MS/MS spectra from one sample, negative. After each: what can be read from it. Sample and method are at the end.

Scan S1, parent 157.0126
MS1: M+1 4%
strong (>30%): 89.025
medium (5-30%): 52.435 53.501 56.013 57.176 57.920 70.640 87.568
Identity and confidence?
Best ion formula, uncertain: C5H2N4NaO-. This ion alone may not settle the call. Some main peaks are unassigned, so the spectrum may be mixed. Retention time: 18.6 min. Collision energy 53.

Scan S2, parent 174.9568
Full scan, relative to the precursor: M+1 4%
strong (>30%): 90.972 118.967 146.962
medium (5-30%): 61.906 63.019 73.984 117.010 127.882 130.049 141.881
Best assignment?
Reads as calcium adduct ion (CaC3H3O6-). Estimated probability 0.89. Retention time: 18.7 min. Collision energy 53.

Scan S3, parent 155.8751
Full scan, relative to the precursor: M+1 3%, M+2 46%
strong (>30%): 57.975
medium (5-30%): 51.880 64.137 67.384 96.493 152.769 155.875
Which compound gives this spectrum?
Reads as inorganic or metal-containing ion. This scan alone may not settle the call. Estimated probability 0.78. Retention time: 18.7 min. Collision energy 53.

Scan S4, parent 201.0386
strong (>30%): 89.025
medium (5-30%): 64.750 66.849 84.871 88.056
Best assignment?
Best ion formula, uncertain: C7H6N4NaO2-. This ion alone may not settle the call. Some main peaks are unassigned, so the spectrum may be mixed. Retention time: 18.7 min. Collision energy 53.

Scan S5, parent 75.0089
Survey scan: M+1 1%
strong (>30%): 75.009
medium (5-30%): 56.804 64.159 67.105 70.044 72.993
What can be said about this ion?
Ion formula C2H3O3-; adduct and structure open. This scan alone may not settle the call. Retention time: 18.7 min. Collision energy 53.

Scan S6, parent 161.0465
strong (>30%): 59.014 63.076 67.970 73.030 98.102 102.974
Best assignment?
Best ion formula, uncertain: C7H5N4O-. This ion alone may not settle the call. The spectrum may be mixed. Retention time: 18.7 min. Collision energy 53.

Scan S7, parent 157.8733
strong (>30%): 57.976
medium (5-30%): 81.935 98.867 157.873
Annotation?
Reads as inorganic or metal-containing ion. This scan alone may not settle the call. Estimated probability 0.78. Retention time: 18.8 min. Collision energy 53.

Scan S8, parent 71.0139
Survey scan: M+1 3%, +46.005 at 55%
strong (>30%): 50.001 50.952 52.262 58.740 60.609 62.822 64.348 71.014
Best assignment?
Best ion formula, uncertain: C3H3O2-. This ion alone may not settle the call. Some main peaks are unassigned, so the spectrum may be mixed. Retention time: 18.8 min. Collision energy 53.

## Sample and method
Source: Rattus norvegicus
Instrument: Thermo Q Exactive Orbitrap
Study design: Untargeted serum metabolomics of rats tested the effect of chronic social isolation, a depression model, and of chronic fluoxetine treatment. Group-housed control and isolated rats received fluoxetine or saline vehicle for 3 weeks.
Time: 3 weeks treatment
Health: control (group housed)
Material: serum
Treatment: vehicle (saline)
Sample metadata: group: Control
Study: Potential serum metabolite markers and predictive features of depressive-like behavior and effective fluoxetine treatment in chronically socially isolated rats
